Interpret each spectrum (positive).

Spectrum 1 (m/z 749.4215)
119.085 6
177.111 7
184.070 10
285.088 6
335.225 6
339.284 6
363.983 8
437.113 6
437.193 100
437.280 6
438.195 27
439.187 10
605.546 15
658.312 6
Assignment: By mass alone: 119.085 C9H11+. RT 6.2 min.

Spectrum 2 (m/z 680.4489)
97.101 15 C7H13+
126.052 12
136.077 13
140.093 16
146.985 12 C4H4O4P+
184.071 100
192.144 13
378.312 12 C20H45NO3P+
493.269 13
537.478 18
607.428 12 C32H64O8P+ (loss of C2H3NO2)
666.538 12
678.487 14
680.444 16 C34H67NO10P+ (precursor)
Assignment: A weak lead: PS 28:0, C34H66NO10P, [M+H]+. Estimated probability 0.57. RT 8.1 min.

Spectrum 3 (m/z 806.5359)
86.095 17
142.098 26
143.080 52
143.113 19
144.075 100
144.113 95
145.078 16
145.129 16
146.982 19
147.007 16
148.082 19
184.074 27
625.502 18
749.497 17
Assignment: By mass alone: 144.075 C5H10N3O2+, 86.095 C5H12N+. RT 13.0 min.

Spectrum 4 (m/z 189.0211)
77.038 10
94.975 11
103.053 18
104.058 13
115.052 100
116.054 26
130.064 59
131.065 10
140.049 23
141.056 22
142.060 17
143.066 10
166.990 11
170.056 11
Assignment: No confident match or formula. RT 4.4 min.

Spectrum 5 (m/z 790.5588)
118.105 12
153.160 9
164.011 10 C4H7NO4P+
164.153 13
184.073 100
193.141 10
267.261 9
344.858 11
503.383 9 C28H56O5P+
573.671 10
590.973 9
605.546 28 C39H73O4+
606.559 10 C35H77NO4P+
648.713 10
Assignment: A weak lead: PC 34:2;O2, C42H80NO10P, [M+H]+. Estimated probability 0.57. RT 13.5 min.

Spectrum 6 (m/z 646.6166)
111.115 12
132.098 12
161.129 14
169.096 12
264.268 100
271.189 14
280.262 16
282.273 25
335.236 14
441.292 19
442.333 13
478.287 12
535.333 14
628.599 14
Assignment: Best ion formula, uncertain: C42H80NO3+. A better scan would help confirm this. Much of the strong signal is not assigned to this ion. RT 11.3 min.

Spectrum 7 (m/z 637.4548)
123.095 7
146.023 8
184.072 100
185.075 11
195.152 7
197.126 7
252.268 15 C17H34N+
252.301 7
257.133 8
264.267 13 C18H34N+
265.271 11
341.302 8 C21H41O3+
379.339 8
566.325 7
Assignment: A weak lead: PC 24:1, C32H62NO8P, [M+NH4]+. Estimated probability 0.60. RT 8.9 min.

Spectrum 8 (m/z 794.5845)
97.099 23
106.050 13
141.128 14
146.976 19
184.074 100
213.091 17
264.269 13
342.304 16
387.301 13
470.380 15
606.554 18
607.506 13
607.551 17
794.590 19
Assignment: By mass alone: 141.128 C9H17O+. RT 8.1 min.

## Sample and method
Species named by the depositors: Homo sapiens
Mass spectrometer: maXis
Preparation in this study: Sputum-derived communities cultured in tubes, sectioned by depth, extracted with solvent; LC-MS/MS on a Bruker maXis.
Material: sputum culture section
Data set: 3D WinCF Tubes
